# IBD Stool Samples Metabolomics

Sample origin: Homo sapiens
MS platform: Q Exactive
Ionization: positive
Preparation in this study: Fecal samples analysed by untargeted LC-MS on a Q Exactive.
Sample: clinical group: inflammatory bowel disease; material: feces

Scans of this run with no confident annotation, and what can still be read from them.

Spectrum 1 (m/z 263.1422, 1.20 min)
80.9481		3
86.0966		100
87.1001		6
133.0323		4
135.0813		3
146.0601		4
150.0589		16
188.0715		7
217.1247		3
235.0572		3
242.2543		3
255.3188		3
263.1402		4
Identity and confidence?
[M+H]+ of C11H22N2O3S; probably Leu-met, CSCCC(NC(=O)C(N)CC(C)C)C(=O)O or a near isomer. Class: Carboxylic acids and derivatives. (p = 0.72).
Peak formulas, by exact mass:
- m/z 86.0966 C5H12N+
- m/z 133.0323 C5H9O2S+
- m/z 150.0589 C5H12NO2S+
- m/z 263.1402 precursor
Ranked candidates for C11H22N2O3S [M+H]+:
- Leu-met, CSCCC(NC(=O)C(N)CC(C)C)C(=O)O: 0.24
- H-Ile-Met-OH, CCC(C)C(N)C(=O)NC(CCSC)C(=O)O: 0.07
- none of these: 0.69

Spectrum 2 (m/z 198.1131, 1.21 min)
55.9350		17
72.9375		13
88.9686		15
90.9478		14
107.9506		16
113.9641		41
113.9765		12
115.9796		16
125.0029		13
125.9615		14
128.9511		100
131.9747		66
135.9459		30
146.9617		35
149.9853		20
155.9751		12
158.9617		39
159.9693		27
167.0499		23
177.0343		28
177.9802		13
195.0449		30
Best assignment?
No confident match or formula.

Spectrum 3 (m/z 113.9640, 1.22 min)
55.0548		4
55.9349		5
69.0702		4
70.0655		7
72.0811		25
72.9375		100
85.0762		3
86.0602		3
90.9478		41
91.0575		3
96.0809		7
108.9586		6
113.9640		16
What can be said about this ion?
Likely iron adduct ion: FeC2H4NO+. (p = 0.97)

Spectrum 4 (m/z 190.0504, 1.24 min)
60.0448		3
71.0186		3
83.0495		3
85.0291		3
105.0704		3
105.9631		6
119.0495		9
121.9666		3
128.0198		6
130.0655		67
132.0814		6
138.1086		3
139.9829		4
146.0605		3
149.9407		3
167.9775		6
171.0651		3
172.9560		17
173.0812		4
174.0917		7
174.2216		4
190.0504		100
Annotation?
Tentative composition C10H8NO3+. This scan alone may not settle the call. (p = 0.74).
Peak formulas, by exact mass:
- m/z 85.0291 C4H5O2+
- m/z 119.0495 C8H7O+ (C2HNO2 lost)
- m/z 146.0605 C9H8NO+ (CO2 lost)
- m/z 190.0504 precursor

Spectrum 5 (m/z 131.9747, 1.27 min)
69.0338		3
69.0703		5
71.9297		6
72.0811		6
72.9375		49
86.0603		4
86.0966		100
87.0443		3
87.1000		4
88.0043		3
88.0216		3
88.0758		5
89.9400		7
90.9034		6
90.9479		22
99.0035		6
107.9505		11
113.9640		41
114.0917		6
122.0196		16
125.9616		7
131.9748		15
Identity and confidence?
Likely iron adduct ion: FeC2H6NO2+. (p = 0.97)

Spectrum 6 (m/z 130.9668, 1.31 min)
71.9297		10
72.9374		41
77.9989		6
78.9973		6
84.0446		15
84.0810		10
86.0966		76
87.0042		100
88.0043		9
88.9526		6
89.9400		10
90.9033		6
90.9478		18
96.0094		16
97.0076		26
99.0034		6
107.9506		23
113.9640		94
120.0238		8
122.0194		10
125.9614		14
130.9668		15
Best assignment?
Likely iron adduct ion: FeC2H5NO2+. This scan alone may not settle the call. (p = 0.95)

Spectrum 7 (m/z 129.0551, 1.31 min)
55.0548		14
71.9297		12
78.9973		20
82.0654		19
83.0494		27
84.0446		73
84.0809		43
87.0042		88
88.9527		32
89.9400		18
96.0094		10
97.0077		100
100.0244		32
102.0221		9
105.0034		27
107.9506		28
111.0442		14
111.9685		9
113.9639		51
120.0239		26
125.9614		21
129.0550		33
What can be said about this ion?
Precursor loses H2O to 111.0442, CH2O2 to 83.0494, C2H2O3 to 55.0548. Low-mass fragments fit 111.0442 C6H7O2+, 84.0446 C4H6NO+, 83.0494 C5H7O+, 55.0548 C4H7+.

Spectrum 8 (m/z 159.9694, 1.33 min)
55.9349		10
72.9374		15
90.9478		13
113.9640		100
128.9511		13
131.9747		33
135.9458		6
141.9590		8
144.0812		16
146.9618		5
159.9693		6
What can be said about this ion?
Likely inorganic or metal-containing ion. (p = 0.80)

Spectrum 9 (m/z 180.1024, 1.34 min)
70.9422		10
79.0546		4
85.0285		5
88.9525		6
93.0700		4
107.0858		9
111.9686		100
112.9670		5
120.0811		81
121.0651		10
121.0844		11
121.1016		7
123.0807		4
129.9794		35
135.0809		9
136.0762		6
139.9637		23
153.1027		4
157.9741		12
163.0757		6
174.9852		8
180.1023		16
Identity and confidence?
Methyl l-phenylalaninate, COC(=O)C(N)Cc1ccccc1; C10H13NO2, [M+H]+. No standard was run. Much of the strong signal is not assigned to this ion.

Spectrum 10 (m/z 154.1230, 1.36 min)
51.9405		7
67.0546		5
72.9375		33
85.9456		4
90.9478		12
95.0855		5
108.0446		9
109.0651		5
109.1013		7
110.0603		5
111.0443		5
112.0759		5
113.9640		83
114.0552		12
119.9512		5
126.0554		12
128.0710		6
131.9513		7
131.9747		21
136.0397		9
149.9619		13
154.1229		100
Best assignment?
Tentative composition C9H16NO+. This scan alone may not settle the call. Much of the strong signal is not assigned to this ion.

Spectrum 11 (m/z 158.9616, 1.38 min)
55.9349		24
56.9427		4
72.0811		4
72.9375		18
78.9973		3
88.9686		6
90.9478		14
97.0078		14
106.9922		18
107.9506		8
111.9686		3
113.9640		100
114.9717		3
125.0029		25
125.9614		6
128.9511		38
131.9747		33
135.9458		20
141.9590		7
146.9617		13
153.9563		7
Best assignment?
Likely inorganic or metal-containing ion. (p = 0.80)

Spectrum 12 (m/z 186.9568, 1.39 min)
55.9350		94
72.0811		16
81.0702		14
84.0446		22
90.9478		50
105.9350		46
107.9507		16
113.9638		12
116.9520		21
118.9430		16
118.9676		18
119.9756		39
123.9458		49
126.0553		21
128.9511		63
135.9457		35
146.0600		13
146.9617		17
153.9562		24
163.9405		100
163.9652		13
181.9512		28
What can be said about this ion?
Likely inorganic or metal-containing ion. (p = 0.80)

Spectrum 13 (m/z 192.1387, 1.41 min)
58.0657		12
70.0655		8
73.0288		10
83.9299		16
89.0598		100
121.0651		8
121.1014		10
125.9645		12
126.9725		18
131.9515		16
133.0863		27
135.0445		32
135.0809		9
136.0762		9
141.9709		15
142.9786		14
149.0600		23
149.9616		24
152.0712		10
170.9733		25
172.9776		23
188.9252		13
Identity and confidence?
Composition C12H18NO+; not identified further. This scan alone may not settle the call. Much of the strong signal is not assigned to this ion.

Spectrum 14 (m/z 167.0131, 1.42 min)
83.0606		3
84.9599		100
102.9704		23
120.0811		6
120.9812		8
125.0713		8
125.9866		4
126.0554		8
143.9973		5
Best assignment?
Likely calcium adduct ion: CaC5H7N2O2+. (p = 0.65)

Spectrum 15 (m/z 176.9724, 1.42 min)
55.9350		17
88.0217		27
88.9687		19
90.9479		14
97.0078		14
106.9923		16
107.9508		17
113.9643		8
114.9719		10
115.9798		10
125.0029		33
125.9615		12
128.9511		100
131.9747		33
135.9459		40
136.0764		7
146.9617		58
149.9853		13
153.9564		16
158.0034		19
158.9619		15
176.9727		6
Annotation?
Likely inorganic or metal-containing ion. (p = 0.80)

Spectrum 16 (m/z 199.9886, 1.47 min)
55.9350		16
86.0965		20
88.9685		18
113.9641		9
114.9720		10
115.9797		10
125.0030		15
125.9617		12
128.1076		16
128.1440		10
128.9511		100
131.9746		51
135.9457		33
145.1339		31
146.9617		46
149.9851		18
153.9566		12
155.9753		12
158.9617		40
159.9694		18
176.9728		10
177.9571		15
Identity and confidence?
Likely inorganic or metal-containing ion. (p = 0.80)

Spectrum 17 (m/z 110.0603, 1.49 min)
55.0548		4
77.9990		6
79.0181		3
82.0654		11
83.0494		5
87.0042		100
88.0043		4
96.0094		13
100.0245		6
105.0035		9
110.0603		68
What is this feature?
Tentative composition C6H8NO+. This scan alone may not settle the call. Much of the strong signal is not assigned to this ion.

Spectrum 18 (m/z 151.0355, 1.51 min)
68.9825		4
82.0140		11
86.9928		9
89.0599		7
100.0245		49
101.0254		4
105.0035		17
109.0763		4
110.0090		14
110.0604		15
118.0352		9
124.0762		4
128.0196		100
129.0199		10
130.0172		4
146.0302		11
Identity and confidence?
Likely magnesium adduct ion: MgC5H7N2O2+. (p = 0.79)

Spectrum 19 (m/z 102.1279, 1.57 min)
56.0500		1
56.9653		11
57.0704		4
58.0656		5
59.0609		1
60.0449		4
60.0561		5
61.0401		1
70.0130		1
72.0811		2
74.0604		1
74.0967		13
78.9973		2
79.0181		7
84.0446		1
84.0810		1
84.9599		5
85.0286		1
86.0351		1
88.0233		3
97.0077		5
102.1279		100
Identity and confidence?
Tentatively Triethylamine, CCN(CC)CC (C6H15N, [M+H]+).

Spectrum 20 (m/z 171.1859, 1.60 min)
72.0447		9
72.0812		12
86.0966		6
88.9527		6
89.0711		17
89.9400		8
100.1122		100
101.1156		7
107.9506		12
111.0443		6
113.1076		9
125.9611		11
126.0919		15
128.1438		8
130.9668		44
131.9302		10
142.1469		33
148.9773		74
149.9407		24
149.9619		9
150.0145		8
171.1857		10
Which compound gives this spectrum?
Likely formula C10H22N2 ([M+H]+, ion C10H23N2+). Much of the strong signal is not assigned to this ion.

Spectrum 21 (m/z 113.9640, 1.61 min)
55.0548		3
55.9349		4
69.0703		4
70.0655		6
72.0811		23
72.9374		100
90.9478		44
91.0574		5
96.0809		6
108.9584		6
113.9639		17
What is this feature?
Likely iron adduct ion: FeC2H4NO+. (p = 0.97)

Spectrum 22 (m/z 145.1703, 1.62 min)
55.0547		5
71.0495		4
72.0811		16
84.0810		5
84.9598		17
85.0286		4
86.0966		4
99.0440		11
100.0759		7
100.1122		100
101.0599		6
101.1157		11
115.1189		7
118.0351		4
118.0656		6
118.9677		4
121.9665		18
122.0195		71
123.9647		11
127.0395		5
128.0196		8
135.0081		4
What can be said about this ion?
Likely formula C8H20N2 ([M+H]+, ion C8H21N2+). Much of the strong signal is not assigned to this ion.
